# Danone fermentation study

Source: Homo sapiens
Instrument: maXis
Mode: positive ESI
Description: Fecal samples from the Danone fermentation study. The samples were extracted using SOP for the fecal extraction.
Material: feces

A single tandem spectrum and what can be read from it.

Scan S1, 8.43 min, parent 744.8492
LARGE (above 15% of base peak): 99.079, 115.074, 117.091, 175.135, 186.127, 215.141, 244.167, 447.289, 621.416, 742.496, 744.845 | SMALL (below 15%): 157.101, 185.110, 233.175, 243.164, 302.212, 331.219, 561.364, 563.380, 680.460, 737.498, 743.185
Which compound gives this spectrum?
Fragments with one fitting formula: 157.101 C12H13+, 117.091 C6H13O2+.
